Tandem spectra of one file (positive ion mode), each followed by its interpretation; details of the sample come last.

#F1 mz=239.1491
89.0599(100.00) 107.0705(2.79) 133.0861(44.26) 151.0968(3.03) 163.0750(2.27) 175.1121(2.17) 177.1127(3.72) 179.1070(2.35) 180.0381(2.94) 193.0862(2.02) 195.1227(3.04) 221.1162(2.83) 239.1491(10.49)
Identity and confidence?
Likely pentaethylene glycol, OCCOCCOCCOCCOCCO (C10H22O6, [M+H]+). Class: Organooxygen compounds. Eluted at 62 s.
Fragment ions: 239.1491: C10H23O6+ (precursor); 89.0599: C4H9O2+ (*CCOCCO)
Possible structures for C10H22O6 [M+H]+ (probability): pentaethylene glycol, OCCOCCOCCOCCOCCO: 0.86; not listed: 0.14

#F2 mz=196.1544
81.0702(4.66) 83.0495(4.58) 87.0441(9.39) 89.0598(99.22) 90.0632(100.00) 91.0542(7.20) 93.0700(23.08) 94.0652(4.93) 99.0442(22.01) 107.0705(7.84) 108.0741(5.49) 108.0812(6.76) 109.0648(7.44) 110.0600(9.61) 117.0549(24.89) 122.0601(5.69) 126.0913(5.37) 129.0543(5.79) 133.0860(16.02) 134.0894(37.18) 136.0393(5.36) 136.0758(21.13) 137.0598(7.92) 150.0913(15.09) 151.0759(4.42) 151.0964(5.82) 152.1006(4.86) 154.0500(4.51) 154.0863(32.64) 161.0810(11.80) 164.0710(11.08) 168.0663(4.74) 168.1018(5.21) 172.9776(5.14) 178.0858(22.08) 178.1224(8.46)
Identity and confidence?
Tentative composition C8H22NO4+. This scan alone may not settle the call. Eluted at 68 s.

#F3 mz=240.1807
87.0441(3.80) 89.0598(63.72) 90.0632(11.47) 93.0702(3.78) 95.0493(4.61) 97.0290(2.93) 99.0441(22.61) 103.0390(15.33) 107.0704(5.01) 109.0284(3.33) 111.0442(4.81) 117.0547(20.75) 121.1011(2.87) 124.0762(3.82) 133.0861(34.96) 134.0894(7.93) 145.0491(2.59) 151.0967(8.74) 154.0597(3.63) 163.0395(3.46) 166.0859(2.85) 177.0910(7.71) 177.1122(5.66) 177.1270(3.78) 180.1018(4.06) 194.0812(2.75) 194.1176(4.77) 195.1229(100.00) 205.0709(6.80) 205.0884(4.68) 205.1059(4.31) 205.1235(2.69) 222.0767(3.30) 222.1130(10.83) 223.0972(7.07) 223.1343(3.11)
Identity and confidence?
C10H26NO5+; most likely C10H22O5 as [M+NH4]+. No structure assigned. Eluted at 70 s.
Fragment ions: 195.1229: C8H19O5+ (C2H7N lost); 177.1122: C8H17O4+ (C2H9NO lost); 151.0967: C6H15O4+ (C4H11NO lost); 117.0547: C5H9O3+; 111.0442: C6H7O2+; 107.0704: C4H11O3+; 103.0390: C4H7O3+; 99.0441: C5H7O2+; 95.0493: C6H7O+; 89.0598: C4H9O2+
Possible structures for C10H22O5 [M+NH4]+ (probability): 3,6,9,12-Tetraoxatetradecan-1-ol, CCOCCOCCOCCOCCO: 0.43; not listed: 0.57

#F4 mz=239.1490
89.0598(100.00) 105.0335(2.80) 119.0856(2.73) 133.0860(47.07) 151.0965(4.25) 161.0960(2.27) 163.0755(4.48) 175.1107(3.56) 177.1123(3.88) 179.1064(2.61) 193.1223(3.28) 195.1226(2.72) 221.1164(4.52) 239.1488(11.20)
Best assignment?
Likely pentaethylene glycol, OCCOCCOCCOCCOCCO (C10H22O6, [M+H]+). Eluted at 93 s.
Fragment ions: 239.1488: C10H23O6+ (precursor); 151.0965: C6H15O4+ (*OCCOCCOCCO); 89.0598: C4H9O2+ (*CCOCCO)
Possible structures for C10H22O6 [M+H]+ (probability): pentaethylene glycol, OCCOCCOCCOCCOCCO: 0.87; not listed: 0.13

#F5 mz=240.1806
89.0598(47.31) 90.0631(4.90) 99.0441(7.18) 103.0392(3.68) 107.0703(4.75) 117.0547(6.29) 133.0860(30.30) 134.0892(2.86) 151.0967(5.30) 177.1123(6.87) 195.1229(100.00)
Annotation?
Likely 3,6,9,12-Tetraoxatetradecan-1-ol, CCOCCOCCOCCOCCO (C10H22O5, [M+NH4]+). Eluted at 108 s.
Fragment ions: 195.1229: C8H19O5+ (C2H7N lost); 177.1123: C8H17O4+ (C2H9NO lost); 151.0967: C6H15O4+ (*OCCOCCOCCO); 117.0547: C5H9O3+; 107.0703: C4H11O3+ (*OCCOCCO); 99.0441: C5H7O2+; 89.0598: C4H9O2+
Possible structures for C10H22O5 [M+NH4]+ (probability): 3,6,9,12-Tetraoxatetradecan-1-ol, CCOCCOCCOCCOCCO: 0.72; not listed: 0.28

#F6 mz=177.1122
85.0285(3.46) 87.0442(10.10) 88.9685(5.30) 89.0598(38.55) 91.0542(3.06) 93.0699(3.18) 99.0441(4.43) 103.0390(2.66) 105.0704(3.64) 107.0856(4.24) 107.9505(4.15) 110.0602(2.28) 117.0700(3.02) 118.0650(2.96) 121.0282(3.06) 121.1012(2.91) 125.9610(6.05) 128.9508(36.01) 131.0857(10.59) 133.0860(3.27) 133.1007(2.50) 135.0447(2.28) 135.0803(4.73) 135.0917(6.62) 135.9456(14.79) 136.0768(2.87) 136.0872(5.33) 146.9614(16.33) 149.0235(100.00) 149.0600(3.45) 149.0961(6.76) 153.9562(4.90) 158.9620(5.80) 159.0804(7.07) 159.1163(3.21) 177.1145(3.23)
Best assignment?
C8H17O4+; most likely C8H16O4 as [M+H]+. No structure assigned. Much of the strong signal is not assigned to this ion. Eluted at 108 s.

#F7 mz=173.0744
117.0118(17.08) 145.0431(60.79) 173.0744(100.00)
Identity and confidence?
C7H13N2OS+; most likely C7H12N2OS as [M+H]+. No structure assigned. Eluted at 111 s.
Fragment ions: 173.0744: C7H13N2OS+ (precursor); 145.0431: C5H9N2OS+ (C2H4 lost); 117.0118: C3H5N2OS+ (C4H8 lost)

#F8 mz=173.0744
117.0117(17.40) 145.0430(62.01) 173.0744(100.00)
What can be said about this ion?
C7H13N2OS+; most likely C7H12N2OS as [M+H]+. No structure assigned. Eluted at 116 s.
Fragment ions: 173.0744: C7H13N2OS+ (precursor); 145.0430: C5H9N2OS+ (C2H4 lost); 117.0117: C3H5N2OS+ (C4H8 lost)

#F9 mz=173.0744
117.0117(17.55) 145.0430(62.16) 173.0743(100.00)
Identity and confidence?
C7H13N2OS+; most likely C7H12N2OS as [M+H]+. No structure assigned. Eluted at 121 s.
Fragment ions: 173.0743: C7H13N2OS+ (precursor); 145.0430: C5H9N2OS+ (C2H4 lost); 117.0117: C3H5N2OS+ (C4H8 lost)

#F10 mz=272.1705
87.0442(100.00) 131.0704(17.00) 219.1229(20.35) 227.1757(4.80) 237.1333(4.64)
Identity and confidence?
C10H26NO7+; most likely C10H22O7 as [M+NH4]+. No structure assigned. Eluted at 129 s.
Fragment ions: 237.1333: C10H21O6+ (H2O + NH3 lost); 219.1229: C10H19O5+ (2 H2O + NH3 lost); 131.0704: C6H11O3+; 87.0442: C4H7O2+

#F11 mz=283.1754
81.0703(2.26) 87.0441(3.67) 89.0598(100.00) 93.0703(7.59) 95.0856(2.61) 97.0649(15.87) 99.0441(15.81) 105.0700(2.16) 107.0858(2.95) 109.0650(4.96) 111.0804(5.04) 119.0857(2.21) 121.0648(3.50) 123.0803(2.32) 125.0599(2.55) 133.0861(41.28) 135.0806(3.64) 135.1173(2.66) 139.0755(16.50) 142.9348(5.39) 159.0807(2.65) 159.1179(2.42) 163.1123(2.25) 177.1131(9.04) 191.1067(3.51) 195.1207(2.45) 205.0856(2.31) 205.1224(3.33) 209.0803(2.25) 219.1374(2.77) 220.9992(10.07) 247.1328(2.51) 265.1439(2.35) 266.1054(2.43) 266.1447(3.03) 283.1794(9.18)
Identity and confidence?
Likely Hexaethylene glycol, OCCOCCOCCOCCOCCOCCO (C12H26O7, [M+H]+). Eluted at 138 s.
Fragment ions: 177.1131: C8H17O4+ (*CCOCCOCCOCCO); 139.0755: C8H11O2+; 111.0804: C7H11O+; 109.0650: C7H9O+; 99.0441: C5H7O2+; 97.0649: C6H9O+; 93.0703: C7H9+; 89.0598: C4H9O2+ (*CCOCCO)
Possible structures for C12H26O7 [M+H]+ (probability): Hexaethylene glycol, OCCOCCOCCOCCOCCOCCO: 0.80; not listed: 0.20

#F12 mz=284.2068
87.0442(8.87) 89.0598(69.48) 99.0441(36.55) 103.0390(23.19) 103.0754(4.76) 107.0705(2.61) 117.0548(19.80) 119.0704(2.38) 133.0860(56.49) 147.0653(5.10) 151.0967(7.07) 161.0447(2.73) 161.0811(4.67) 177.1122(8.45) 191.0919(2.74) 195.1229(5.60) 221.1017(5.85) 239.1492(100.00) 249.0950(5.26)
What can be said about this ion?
C12H30NO6+; most likely C12H26O6 as [M+NH4]+. No structure assigned. Eluted at 147 s.
Fragment ions: 239.1492: C10H23O6+ (C2H7N lost); 195.1229: C8H19O5+ (C4H11NO lost); 151.0967: C6H15O4+; 147.0653: C6H11O4+; 117.0548: C5H9O3+; 103.0754: C5H11O2+; 103.0390: C4H7O3+; 99.0441: C5H7O2+; 89.0598: C4H9O2+; 87.0442: C4H7O2+

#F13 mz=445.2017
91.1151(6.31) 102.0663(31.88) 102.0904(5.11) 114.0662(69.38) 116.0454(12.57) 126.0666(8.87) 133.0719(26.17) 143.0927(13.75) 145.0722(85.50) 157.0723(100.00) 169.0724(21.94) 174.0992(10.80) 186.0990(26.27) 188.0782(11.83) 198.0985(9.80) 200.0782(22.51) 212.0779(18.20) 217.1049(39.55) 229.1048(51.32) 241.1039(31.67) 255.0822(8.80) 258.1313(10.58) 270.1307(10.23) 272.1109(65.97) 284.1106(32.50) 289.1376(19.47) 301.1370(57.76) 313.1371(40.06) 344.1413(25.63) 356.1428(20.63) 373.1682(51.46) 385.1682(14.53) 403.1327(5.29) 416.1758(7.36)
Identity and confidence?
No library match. Tentative formulas, best first: C21H29N6O3S+ (score 0.09, explains 90%). Fragments with one fitting formula: 169.0724 C6H9N4O2+, 143.0927 C5H11N4O+, 126.0666 C5H8N3O+, 114.0662 C4H8N3O+, 102.0663 C3H8N3O+. Eluted at 152 s.

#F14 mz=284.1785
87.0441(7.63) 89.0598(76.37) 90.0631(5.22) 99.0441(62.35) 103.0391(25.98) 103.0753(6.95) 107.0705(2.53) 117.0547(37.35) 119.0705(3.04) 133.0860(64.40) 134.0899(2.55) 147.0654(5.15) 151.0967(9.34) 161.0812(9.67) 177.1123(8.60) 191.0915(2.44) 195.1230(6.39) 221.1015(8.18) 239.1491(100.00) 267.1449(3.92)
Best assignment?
Tentatively Hexaethylene glycol, OCCOCCOCCOCCOCCOCCO (C12H26O7, [M+H]+). The selected precursor is its M+1 isotope peak. Eluted at 152 s.

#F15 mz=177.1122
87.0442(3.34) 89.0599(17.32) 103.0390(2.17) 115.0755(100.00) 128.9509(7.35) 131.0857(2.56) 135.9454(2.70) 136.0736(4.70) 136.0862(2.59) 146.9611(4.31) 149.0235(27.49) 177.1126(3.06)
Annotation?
C8H17O4+; most likely C8H16O4 as [M+H]+. No structure assigned. Eluted at 153 s.
Fragment ions: 177.1126: C8H17O4+ (precursor); 115.0755: C6H11O2+ (C2H6O2 lost); 89.0599: C4H9O2+ (C4H8O2 lost)

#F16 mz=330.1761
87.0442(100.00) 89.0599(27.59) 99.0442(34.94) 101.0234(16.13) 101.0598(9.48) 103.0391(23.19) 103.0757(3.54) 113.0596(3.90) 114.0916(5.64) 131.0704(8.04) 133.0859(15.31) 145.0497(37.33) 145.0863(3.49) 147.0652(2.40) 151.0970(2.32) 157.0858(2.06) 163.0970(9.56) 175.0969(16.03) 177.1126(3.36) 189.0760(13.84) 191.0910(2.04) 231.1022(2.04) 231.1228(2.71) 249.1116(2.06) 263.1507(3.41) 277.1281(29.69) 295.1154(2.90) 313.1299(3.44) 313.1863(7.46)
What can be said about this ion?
C12H28NO9+; most likely C12H24O9 as [M+NH4]+. No structure assigned. Eluted at 158 s.
Fragment ions: 277.1281: C12H21O7+ (2 H2O + NH3 lost); 175.0969: C8H15O4+; 163.0970: C7H15O4+; 145.0497: C6H9O4+; 131.0704: C6H11O3+; 103.0391: C4H7O3+; 101.0598: C5H9O2+; 101.0234: C4H5O3+; 99.0442: C5H7O2+; 89.0599: C4H9O2+; 87.0442: C4H7O2+

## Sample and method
Source given for the study: environmental samples
MS platform: Q Exactive
Study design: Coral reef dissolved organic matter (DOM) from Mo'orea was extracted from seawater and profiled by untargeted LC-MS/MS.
Setting: coral reef, Mo'orea
Method: Q Exactive LC-MS/MS, PPL extract
Material: seawater DOM (PPL extract)
Study: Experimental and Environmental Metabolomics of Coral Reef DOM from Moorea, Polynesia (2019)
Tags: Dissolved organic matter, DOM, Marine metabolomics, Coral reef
